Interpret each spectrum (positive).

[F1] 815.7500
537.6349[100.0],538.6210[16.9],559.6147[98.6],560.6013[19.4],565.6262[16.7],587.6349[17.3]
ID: Ion formula probably C51H100NaO5+. This ion alone may not settle the call. Eluted at 1743 s.

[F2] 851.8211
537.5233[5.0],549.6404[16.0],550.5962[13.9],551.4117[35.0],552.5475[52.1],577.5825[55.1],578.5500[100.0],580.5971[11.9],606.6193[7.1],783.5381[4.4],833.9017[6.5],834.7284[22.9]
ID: Ion formula probably C53H107N2O5+. Eluted at 1744 s.

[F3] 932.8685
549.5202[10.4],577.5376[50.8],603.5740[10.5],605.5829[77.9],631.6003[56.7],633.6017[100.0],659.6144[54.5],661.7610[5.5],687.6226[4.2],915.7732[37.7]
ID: Ion formula probably C59H114NO6+. Eluted at 1745 s.

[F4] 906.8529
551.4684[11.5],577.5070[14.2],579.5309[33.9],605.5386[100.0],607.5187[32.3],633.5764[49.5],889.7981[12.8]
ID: Ion formula probably C57H112NO6+. A better scan would help confirm this. Eluted at 1747 s.

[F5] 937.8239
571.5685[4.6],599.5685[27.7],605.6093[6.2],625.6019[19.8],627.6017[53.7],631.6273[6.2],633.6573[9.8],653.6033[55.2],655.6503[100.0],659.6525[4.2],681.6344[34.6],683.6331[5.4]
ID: The ion is C59H110NaO6+. A better scan would help confirm this. Eluted at 1748 s.

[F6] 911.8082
95.0881[1.3],577.5224[2.5] [C37H69O4+],579.5376[3.2],599.5048[2.8] [C37H68NaO4+],601.5204[2.6] [C37H70NaO4+],605.5541[13.8] [C39H73O4+],606.5575[4.6],607.5696[6.2] [C39H75O4+],608.5731[2.3],627.5362[15.1] [C39H72NaO4+],628.5394[4.6],629.5518[5.6] [C39H74NaO4+],630.5552[1.7],633.5853[5.1] [C41H77O4+],634.5892[1.9],655.5676[5.1] [C41H76NaO4+],656.5710[1.7],911.8094[100.0] [C57H108NaO6+ precursor]
ID: Ion C57H108NaO6+, likely [M+Na]+ of C57H108O6; structure open. Class: Glycerolipids. Confidence 0.87. Eluted at 1749 s.

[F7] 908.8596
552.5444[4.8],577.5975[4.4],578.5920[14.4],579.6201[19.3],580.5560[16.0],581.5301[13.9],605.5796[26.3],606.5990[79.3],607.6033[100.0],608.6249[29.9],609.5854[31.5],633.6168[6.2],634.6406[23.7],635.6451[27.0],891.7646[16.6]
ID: The ion is C57H112NO6+. The selected precursor is its M+2 isotope peak. Eluted at 1749 s.

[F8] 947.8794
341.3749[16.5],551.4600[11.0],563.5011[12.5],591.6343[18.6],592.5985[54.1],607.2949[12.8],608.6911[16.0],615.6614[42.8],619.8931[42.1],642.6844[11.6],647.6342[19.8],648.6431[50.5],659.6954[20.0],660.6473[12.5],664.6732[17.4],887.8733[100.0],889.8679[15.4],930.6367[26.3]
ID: Ion formula probably C59H115N2O6+. This ion alone may not settle the call. Eluted at 1750 s.

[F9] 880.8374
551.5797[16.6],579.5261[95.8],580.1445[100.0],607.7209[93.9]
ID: Ion formula probably C55H110NO6+. Eluted at 1751 s.

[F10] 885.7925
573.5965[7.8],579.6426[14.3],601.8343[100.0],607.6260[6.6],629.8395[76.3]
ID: The ion is C55H106NaO6+. A better scan would help confirm this. Some main peaks are unassigned, so the spectrum may be mixed. Eluted at 1752 s.

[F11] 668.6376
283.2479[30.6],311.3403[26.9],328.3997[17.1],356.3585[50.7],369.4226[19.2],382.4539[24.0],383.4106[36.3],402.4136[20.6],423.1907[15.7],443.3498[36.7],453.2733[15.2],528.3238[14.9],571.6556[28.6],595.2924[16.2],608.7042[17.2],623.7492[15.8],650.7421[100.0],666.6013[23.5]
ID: Ion formula probably C45H82NO2+. A better scan would help confirm this. Eluted at 1752 s.

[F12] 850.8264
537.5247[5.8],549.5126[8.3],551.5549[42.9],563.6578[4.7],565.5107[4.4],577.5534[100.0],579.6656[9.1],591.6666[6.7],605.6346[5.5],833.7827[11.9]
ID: Ion formula probably C54H108NO5+. Eluted at 1754 s.

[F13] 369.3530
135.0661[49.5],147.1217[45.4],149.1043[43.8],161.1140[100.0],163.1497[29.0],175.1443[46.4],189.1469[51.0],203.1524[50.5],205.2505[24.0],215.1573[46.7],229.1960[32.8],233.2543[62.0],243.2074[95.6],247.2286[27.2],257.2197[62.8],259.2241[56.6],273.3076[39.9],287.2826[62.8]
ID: The ion is C27H45+. A better scan would help confirm this. Some main peaks are unassigned, so the spectrum may be mixed. Eluted at 1756 s.

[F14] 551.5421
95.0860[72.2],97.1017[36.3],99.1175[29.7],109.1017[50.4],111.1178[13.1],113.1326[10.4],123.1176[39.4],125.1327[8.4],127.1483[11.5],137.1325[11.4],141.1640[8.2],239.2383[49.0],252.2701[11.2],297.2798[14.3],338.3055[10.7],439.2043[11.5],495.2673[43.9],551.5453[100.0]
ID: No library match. Formula candidates: C36H71O3+ (64% of fragment height). If right, neutral C36H70O3, [M+H]+. Assuming C36H71O3+: peaks explained: 297.2798 C19H37O2+, 239.2383 C16H31O+, 141.1640 C10H21+, 137.1325 C10H17+, 127.1483 C9H19+, 125.1327 C9H17+, 123.1176 C9H15+, 113.1326 C8H17+, 111.1178 C8H15+, 109.1017 C8H13+, 99.1175 C7H15+, 97.1017 C7H13+, 95.0860 C7H11+. Eluted at 1758 s.

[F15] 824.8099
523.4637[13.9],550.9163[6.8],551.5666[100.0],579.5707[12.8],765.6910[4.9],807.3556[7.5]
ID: Ion formula probably C52H106NO5+. A better scan would help confirm this. Confidence 0.72. Eluted at 1758 s.

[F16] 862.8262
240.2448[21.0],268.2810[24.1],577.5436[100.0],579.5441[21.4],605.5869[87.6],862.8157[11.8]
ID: Ion formula probably C55H108NO5+. Eluted at 1760 s.

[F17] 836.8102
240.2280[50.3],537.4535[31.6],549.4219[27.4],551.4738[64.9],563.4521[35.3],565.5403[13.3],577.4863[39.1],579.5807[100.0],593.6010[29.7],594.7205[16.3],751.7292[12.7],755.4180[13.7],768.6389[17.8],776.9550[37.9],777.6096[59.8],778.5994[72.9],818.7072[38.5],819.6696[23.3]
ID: Ion formula probably C53H106NO5+. A better scan would help confirm this. Some main peaks are unassigned, so the spectrum may be mixed. Eluted at 1762 s.

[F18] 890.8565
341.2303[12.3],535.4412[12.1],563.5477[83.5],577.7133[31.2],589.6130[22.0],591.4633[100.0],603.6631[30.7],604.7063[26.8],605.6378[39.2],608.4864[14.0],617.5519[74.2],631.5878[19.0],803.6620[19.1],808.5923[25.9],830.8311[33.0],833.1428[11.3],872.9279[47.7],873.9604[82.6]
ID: Ion formula probably C57H112NO5+. A better scan would help confirm this. Eluted at 1762 s.

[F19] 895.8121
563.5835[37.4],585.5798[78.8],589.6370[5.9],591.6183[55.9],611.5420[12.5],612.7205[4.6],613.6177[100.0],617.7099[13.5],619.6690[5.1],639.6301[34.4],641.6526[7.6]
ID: Ion formula probably C57H108NaO5+. This ion alone may not settle the call. Eluted at 1763 s.

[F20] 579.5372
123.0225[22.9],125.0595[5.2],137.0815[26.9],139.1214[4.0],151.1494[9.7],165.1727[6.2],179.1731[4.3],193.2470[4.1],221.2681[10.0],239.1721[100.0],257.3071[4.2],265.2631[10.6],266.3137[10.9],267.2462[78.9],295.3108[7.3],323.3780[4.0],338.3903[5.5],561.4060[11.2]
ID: The ion is C37H71O4+. A better scan would help confirm this. Some main peaks are unassigned, so the spectrum may be mixed. Eluted at 1763 s.

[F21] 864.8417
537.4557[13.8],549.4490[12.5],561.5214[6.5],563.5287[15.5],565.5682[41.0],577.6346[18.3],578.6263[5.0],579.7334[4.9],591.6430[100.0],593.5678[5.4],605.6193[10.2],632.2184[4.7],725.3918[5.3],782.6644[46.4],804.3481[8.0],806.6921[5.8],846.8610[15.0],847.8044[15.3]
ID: Ion formula probably C55H110NO5+. Eluted at 1765 s.

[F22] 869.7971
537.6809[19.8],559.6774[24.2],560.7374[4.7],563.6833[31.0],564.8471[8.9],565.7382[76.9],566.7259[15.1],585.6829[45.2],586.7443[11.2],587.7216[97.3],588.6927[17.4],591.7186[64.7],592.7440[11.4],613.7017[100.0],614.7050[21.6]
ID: The ion is C55H106NaO5+. This ion alone may not settle the call. Eluted at 1765 s.

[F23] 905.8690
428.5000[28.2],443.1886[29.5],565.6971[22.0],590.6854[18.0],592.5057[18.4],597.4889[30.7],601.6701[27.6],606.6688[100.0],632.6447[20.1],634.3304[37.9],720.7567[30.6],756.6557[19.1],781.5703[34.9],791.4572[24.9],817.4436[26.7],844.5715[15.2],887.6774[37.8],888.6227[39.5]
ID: Ion formula probably C57H113N2O5+. This ion alone may not settle the call. Eluted at 1767 s.

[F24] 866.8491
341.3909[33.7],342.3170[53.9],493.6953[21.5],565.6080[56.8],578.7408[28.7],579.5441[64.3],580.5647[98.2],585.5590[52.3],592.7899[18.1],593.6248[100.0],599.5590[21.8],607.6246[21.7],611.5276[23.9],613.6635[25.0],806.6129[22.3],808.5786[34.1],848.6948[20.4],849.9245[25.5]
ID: Ion formula probably C55H110NO5+. The selected precursor is its M+2 isotope peak. Eluted at 1768 s.

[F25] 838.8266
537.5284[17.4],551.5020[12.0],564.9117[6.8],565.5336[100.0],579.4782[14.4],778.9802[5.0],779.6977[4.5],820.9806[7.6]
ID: Ion formula probably C53H108NO5+. Some main peaks are unassigned, so the spectrum may be mixed. Eluted at 1769 s.

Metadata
Source: Homo sapiens
MS platform: LTQ Orbitrap Velos
Study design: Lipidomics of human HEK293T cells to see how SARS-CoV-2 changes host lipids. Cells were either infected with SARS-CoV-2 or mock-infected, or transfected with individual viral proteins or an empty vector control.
Strain: HEK293T
Treatment: GFP plasmid
Time: 48 h
Material: cells
Data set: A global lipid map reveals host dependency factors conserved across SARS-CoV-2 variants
